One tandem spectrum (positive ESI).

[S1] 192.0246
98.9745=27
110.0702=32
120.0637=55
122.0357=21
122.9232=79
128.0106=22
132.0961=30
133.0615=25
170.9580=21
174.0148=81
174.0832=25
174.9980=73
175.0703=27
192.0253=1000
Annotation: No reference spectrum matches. No confident formula. Precursor loses NH3 to 174.9980, H2O to 174.0148. RT 0.3 min.

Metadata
Sample origin: Mus musculus
Acquired on: maXis
Study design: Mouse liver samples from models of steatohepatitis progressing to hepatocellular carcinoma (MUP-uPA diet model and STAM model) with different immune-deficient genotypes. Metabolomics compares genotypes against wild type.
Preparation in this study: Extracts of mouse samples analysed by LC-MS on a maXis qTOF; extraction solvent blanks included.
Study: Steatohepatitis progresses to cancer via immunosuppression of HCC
Keywords: HCC, NAFLD, NASH
